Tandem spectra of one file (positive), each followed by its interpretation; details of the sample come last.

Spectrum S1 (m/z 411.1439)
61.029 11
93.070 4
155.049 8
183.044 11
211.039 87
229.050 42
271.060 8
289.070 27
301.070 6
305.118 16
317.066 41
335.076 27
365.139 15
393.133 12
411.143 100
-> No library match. Formula: undetermined. RT 3.6 min.

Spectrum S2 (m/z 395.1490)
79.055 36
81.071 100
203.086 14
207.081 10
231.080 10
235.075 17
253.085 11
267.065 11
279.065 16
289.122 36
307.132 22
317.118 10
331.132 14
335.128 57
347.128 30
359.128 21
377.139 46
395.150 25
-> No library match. Formula: undetermined. Low-mass fragments fit 79.055 C6H7+. RT 3.5 min.

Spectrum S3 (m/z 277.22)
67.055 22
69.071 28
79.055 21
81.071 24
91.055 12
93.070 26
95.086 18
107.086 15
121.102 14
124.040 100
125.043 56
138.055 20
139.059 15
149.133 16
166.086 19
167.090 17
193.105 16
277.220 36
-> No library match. Formula: undetermined. RT 3.6 min.

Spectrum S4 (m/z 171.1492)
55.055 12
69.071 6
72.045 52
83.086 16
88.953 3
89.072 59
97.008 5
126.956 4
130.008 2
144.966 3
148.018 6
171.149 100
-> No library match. Formula: undetermined. Low-mass fragments fit 89.072 C3H9N2O+, 83.086 C6H11+. RT 3.5 min.

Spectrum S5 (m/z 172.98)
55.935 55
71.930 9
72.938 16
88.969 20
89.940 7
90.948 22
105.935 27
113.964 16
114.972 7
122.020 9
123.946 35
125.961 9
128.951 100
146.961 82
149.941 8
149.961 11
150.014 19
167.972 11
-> Likely inorganic or metal-containing ion. Estimated probability 0.80. RT 3.5 min.

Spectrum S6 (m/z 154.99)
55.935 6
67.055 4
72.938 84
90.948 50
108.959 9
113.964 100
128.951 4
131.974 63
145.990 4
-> Likely inorganic or metal-containing ion. Estimated probability 0.80. RT 3.6 min.

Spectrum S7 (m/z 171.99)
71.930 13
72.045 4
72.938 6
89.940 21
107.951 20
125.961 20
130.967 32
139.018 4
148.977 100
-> Likely inorganic or metal-containing ion. Estimated probability 0.80. RT 3.5 min.

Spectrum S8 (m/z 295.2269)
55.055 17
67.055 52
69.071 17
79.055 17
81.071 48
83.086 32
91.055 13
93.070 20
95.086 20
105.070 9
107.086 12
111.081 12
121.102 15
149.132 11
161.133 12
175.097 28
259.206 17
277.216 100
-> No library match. Formula: undetermined. Low-mass fragments fit 161.133 C12H17+, 149.132 C11H17+, 121.102 C9H13+, 111.081 C7H11O+, 107.086 C8H11+, 105.070 C8H9+, 95.086 C7H11+, 93.070 C7H9+, 91.055 C7H7+, 83.086 C6H11+, 79.055 C6H7+. RT 3.6 min.

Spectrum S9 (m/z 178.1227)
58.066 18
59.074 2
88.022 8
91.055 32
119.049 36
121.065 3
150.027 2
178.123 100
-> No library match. Formula: undetermined. Low-mass fragments fit 121.065 C8H9O+, 91.055 C7H7+. RT 3.6 min.

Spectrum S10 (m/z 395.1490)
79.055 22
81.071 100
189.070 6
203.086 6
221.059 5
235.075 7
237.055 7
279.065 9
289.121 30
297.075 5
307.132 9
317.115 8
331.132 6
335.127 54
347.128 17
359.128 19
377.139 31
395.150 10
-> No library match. Formula: undetermined. Low-mass fragments fit 81.071 C6H9+, 79.055 C6H7+. RT 3.6 min.

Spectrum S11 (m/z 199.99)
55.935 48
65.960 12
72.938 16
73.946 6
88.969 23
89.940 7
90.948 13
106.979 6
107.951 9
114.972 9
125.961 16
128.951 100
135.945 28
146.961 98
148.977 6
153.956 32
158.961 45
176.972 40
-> Likely inorganic or metal-containing ion. Estimated probability 0.80. RT 3.6 min.

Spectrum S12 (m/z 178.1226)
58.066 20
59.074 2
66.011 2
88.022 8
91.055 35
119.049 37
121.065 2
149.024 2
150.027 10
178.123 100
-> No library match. Formula: undetermined. Low-mass fragments fit 121.065 C8H9O+, 91.055 C7H7+. RT 3.5 min.

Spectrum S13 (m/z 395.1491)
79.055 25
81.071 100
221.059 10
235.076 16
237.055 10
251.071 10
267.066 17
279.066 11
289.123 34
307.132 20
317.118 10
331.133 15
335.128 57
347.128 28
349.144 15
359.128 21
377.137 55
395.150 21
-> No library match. Formula: undetermined. Low-mass fragments fit 79.055 C6H7+. RT 3.5 min.

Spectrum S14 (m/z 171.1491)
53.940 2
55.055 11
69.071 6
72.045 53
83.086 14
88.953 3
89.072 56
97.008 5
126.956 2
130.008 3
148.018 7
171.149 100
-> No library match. Formula: undetermined. Low-mass fragments fit 89.072 C3H9N2O+, 83.086 C6H11+. RT 3.5 min.

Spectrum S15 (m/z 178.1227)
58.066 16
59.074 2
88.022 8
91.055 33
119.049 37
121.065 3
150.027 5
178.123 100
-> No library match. Formula: undetermined. Low-mass fragments fit 121.065 C8H9O+, 91.055 C7H7+. RT 3.6 min.

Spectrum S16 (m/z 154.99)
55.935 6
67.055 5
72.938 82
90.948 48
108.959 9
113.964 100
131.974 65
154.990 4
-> Likely inorganic or metal-containing ion. Estimated probability 0.80. RT 3.6 min.

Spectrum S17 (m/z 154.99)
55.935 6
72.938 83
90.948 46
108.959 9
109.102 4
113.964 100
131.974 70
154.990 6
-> Likely inorganic or metal-containing ion. Estimated probability 0.80. RT 3.5 min.

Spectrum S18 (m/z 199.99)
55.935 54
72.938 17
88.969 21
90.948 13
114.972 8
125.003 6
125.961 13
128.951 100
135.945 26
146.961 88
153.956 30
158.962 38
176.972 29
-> Likely inorganic or metal-containing ion. Estimated probability 0.80. RT 3.6 min.

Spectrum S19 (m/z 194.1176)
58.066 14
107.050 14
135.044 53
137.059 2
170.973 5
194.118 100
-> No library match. Formula: undetermined. Low-mass fragments fit 107.050 C7H7O+. RT 3.5 min.

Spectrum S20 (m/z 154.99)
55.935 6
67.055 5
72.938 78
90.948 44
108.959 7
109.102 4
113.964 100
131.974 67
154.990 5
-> Likely inorganic or metal-containing ion. Estimated probability 0.80. RT 3.5 min.

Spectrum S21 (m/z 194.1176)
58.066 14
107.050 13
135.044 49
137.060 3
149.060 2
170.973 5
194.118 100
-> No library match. Formula: undetermined. Low-mass fragments fit 107.050 C7H7O+. RT 3.5 min.

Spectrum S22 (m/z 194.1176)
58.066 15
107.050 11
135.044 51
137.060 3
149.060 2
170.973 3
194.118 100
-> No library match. Formula: undetermined. Low-mass fragments fit 137.060 C8H9O2+, 107.050 C7H7O+. RT 3.6 min.

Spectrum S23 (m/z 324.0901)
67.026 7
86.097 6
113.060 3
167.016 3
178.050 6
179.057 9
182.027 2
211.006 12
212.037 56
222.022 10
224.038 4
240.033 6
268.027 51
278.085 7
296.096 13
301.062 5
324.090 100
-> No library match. Formula: undetermined. Low-mass fragments fit 86.097 C5H12N+. RT 3.5 min.

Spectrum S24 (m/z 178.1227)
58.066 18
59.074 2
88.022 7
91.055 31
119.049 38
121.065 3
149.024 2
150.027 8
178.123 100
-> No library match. Formula: undetermined. Low-mass fragments fit 121.065 C8H9O+, 91.055 C7H7+. RT 3.5 min.

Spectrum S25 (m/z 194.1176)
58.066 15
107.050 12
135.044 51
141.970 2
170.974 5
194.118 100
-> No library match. Formula: undetermined. Low-mass fragments fit 107.050 C7H7O+. RT 3.6 min.

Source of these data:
Sample origin: Epicoccum nigrum
Acquired on: Q Exactive Plus
Preparation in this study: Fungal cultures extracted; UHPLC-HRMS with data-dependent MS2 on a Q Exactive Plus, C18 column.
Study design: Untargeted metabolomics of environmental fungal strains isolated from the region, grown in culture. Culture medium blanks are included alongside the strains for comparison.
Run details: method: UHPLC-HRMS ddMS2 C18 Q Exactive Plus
Title: environmental fungi dataset 01
MassIVE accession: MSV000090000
